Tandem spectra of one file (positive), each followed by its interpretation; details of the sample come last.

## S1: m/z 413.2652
strong (>30%): 413.2631 [C24H38NaO4+ precursor]
medium (5-30%): 107.0857 [C8H11+] 118.0868 131.0872 145.1055 146.1066 147.1181 [C11H15+] 149.1331 [C11H17+] 151.1096 [C8H16NaO+] 159.1160 [C12H15+] 161.1334 [C12H17+] 163.0714 173.1333 [C13H17+] 177.1255 [C10H18NaO+] 178.0822 180.1038 185.1351 211.1487 [C16H19+] 255.2107 [C19H27+] 387.2222 397.3170 411.2494
Assignment: Likely formula C24H38O4 ([M+Na]+, ion C24H38NaO4+). Estimated probability 0.83. Retention time: 418 s.
Chance of each structure for C24H38O4 [M+Na]+: Apocholic acid, CC(CCC(=O)O)C1CCC2=C3CCC4CC(O)CCC4(C)C3CC(O)C21C: 0.12; 3beta,6beta-Dihydroxychol-4-en-24-oic Acid, CC(CCC(=O)O)C1CCC2C3CC(O)C4=CC(O)CCC4(C)C3CCC12C: 0.04; not listed: 0.84

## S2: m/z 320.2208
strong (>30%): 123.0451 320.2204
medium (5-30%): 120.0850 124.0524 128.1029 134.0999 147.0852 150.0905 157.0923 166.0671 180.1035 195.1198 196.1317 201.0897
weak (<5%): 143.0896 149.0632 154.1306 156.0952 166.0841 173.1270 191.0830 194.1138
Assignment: Likely formula C19H29NO3 ([M+H]+, ion C19H30NO3+). Retention time: 420 s.

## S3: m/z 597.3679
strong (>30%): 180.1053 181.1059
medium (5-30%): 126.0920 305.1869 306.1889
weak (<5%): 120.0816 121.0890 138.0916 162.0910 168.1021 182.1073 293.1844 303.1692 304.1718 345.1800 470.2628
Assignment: Composition C33H49N4O6+; not identified further. Retention time: 424 s.

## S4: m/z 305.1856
strong (>30%): 180.1020 [C10H14NO2+]
medium (5-30%): 108.0812 [C7H10N+] 121.0904 122.1006 138.0919 [C8H12NO+] 149.0915 [C5H13N2O3+] 172.0991 [C11H12N2+•] 181.1038 182.1184 [C10H16NO2+] 187.0766 [C12H11O2+] 198.0925 198.1373 205.0117 215.1143 216.1394 [C14H18NO+ loss of C3H7NO2] 229.1275 243.1487 [C15H19N2O+ loss of C2H6O2] 252.9877 274.1300 302.1753 303.0651 303.1804
Assignment: Ion formula probably C17H25N2O3+. Estimated probability 0.57. Retention time: 424 s.

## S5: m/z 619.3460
strong (>30%): 202.0838 315.1680
medium (5-30%): 148.0737 [C7H11NNaO+] 180.1015 [C10H14NO2+] 316.1703 327.1674 328.1700 540.0057 619.3461 [C33H48N4NaO6+ precursor]
weak (<5%): 181.1053 203.0866 283.1754 331.1319 331.9525 349.1416 367.1520 413.9769 415.9724 475.9897 477.9911 510.2249 558.0179
Assignment: [M+Na]+ of C33H48N4O6, probably Stercobilinogen, CCC1C(=O)NC(Cc2[nH]c(Cc3[nH]c(CC4NC(=O)C(C)C4CC)c(C)c3CCC(=O)O)c(CCC(=O)O)c2C)C1C. Estimated probability 0.71. Retention time: 425 s.
Chance of each structure for C33H48N4O6 [M+Na]+: Stercobilinogen, CCC1C(=O)NC(Cc2[nH]c(Cc3[nH]c(CC4NC(=O)C(C)C4CC)c(C)c3CCC(=O)O)c(CCC(=O)O)c2C)C1C: 0.71; not listed: 0.29

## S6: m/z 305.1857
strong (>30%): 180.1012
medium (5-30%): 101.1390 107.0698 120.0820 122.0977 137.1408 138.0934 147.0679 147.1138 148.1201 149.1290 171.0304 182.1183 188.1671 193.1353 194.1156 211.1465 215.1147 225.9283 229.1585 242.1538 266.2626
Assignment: Ion formula probably C17H25N2O3+. This scan alone may not settle the call. Retention time: 426 s.

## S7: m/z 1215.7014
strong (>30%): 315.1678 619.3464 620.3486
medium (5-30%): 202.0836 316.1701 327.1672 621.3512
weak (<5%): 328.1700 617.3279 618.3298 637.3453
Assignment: Ion formula probably C66H96N8NaO12+. Much of the strong signal is not assigned to this ion. Retention time: 426 s.

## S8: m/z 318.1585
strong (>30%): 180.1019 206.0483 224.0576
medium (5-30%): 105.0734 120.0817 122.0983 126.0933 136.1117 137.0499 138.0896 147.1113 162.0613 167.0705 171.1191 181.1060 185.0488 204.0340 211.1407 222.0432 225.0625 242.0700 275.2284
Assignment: Low-mass fragments fit 136.1117 C9H14N+, 120.0817 C8H10N+. Retention time: 429 s.

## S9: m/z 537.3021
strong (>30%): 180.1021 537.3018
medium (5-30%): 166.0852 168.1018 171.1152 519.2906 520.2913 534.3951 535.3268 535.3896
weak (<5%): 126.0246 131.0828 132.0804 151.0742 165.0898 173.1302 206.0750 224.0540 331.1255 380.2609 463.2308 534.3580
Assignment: Neutral losses: H2O to 519.2906. Low-mass fragments fit 132.0804 C9H10N+. Retention time: 431 s.

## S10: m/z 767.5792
strong (>30%): 357.2769 [C24H37O2+] 358.2813
medium (5-30%): 180.1012 339.2672 [C24H35O+] 359.2827 375.2869 [C24H39O3+]
weak (<5%): 133.1026 135.1163 [C10H15+] 147.1200 161.1318 [C12H17+] 175.1484 201.1625 209.1516 215.1785 221.1556 235.1722 249.1850 275.1972 321.2545 340.2682 351.2150 373.2708
Assignment: Tentatively CC(CCC(=O)OC1CCC2(C)C(CCC3C2CC(O)C2(C)C(C(C)CCC(=O)O)CCC32)C1)C1CCC2C3CCC4CC(O)CCC4(C)C3CC(O)C12C or a related isomer (C48H78O7, [M+H]+). Estimated probability 0.52. Retention time: 440 s.
Chance of each structure for C48H78O7 [M+H]+: CC(CCC(=O)OC1CCC2(C)C(C1)CC(O)C1C2CCC2(C)C(C(C)CCC(=O)O)CCC12)C1CCC2C3C(O)CC4CC(O)CCC4(C)C3CCC12C: 0.12; CC(CCC(=O)OC1CCC2(C)C(CCC3C2CC(O)C2(C)C(C(C)CCC(=O)O)CCC32)C1)C1CCC2C3CCC4CC(O)CCC4(C)C3CC(O)C12C: 0.08; CC(CCC(=O)O)C1CCC2C3C(O)CC4CC(OC(=O)CCC(C)C5CCC6C7CCC8CC(O)CCC8(C)C7CC(O)C56C)CCC4(C)C3CCC12C: 0.03; CC(CCC(=O)OC1CCC2(C)C(C1)CC(O)C1C2CCC2(C)C(C(C)CCC(=O)O)CCC12)C1CCC2C3CC(O)C4CC(O)CCC4(C)C3CCC12C: 0.03; CC(CCC(=O)OC1CC2CC(O)CCC2(C)C2CCC3(C)C(C(C)CCC(=O)O)CCC3C12)C1CCC2C3C(O)CC4CC(O)CCC4(C)C3CCC12C: 0.03; not listed: 0.71

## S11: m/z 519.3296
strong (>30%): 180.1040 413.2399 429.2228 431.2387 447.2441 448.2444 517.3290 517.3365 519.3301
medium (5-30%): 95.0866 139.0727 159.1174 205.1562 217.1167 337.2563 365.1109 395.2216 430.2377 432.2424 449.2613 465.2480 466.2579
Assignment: Low-mass fragments fit 159.1174 C12H15+, 95.0866 C7H11+. Retention time: 444 s.

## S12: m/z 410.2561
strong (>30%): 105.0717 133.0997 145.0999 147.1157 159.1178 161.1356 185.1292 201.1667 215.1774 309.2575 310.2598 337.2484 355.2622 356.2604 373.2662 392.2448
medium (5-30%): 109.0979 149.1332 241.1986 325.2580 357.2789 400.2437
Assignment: Neutral losses: H2O to 392.2448. Low-mass fragments fit 159.1178 C12H15+, 149.1332 C11H17+. Retention time: 450 s.

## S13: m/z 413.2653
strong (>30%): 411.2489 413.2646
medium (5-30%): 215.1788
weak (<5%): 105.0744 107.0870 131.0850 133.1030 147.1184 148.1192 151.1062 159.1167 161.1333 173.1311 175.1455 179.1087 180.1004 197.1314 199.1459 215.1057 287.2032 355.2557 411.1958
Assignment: Likely formula C24H38O4 ([M+Na]+, ion C24H38NaO4+). Retention time: 451 s.

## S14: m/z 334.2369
strong (>30%): 334.2362 [C20H32NO3+ precursor]
medium (5-30%): 123.0443 [C7H7O2+] 224.1999 [C14H26NO+]
weak (<5%): 86.0967 [C5H12N+] 107.0512 112.0761 [C6H10NO+] 121.1004 [C9H13+] 124.0484 135.1183 141.1251 149.0606 [C9H9O2+] 154.1205 163.0747 [C10H11O2+] 171.1088 181.1547 189.0974 210.1869 [C13H24NO+] 225.2026 249.1442 282.2445 314.2125 316.2198
Assignment: Likely formula C20H31NO3 ([M+H]+, ion C20H32NO3+). Estimated probability 0.72. Retention time: 454 s.
Chance of each structure for C20H31NO3 [M+H]+: N-[10-(3,4-dihydroxyphenyl)decyl]-2-methylprop-2-enamide, C=C(C)C(=O)NCCCCCCCCCCc1ccc(O)c(O)c1: 0.14; not listed: 0.86

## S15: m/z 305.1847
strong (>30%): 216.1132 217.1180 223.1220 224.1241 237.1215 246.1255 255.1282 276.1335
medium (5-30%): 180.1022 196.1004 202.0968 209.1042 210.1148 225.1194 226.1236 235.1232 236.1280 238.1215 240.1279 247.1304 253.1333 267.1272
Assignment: Neutral losses: C5H8 to 237.1215. Retention time: 457 s.

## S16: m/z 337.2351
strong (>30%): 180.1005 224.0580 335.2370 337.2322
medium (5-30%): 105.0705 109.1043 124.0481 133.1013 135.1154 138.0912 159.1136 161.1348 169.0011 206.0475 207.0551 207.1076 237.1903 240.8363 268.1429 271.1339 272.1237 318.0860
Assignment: Low-mass fragments fit 133.1013 C10H13+, 105.0705 C8H9+. Retention time: 458 s.

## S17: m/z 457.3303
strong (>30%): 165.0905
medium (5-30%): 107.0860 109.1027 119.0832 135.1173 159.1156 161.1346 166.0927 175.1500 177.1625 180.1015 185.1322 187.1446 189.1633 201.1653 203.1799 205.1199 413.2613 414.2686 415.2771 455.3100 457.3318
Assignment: Ion formula probably C29H45O4+. Retention time: 459 s.

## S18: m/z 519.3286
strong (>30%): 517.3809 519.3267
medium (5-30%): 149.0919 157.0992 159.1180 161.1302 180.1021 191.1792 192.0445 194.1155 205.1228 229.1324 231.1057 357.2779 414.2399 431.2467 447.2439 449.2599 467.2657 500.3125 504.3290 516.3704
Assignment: Neutral losses: C6H10O5 to 357.2779. Low-mass fragments fit 159.1180 C12H15+. Retention time: 464 s.

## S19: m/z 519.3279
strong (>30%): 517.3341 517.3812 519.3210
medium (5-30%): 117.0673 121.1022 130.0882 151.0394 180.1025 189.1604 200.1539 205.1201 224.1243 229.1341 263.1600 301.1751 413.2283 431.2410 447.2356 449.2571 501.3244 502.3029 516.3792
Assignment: Neutral losses: NH3 to 502.3029. Low-mass fragments fit 121.1022 C9H13+. Retention time: 466 s.

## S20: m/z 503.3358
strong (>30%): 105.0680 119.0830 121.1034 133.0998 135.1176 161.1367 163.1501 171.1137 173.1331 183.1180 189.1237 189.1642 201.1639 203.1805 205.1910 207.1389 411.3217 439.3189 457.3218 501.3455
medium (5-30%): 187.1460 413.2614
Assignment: Composition C30H47O6+; not identified further. Retention time: 468 s.

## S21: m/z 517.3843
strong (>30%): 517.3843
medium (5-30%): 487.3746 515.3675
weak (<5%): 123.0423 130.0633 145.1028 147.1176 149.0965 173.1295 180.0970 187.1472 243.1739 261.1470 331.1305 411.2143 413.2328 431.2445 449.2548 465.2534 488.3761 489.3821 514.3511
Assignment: Neutral losses: CH2O to 487.3746. Low-mass fragments fit 147.1176 C11H15+. Retention time: 470 s.

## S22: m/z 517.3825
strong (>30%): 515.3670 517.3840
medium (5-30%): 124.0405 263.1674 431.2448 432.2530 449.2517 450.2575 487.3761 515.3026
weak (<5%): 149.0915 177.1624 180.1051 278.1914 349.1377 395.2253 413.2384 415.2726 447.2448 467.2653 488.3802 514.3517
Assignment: Neutral losses: CH2O to 487.3761. Low-mass fragments fit 149.0915 C5H13N2O3+, 124.0405 C6H6NO2+. Retention time: 472 s.

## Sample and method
Organism or sample type: Homo sapiens
Mass spectrometer: maXis
Preparation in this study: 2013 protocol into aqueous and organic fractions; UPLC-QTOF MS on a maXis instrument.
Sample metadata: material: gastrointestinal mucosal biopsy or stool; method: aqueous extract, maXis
Data set: Human dataset
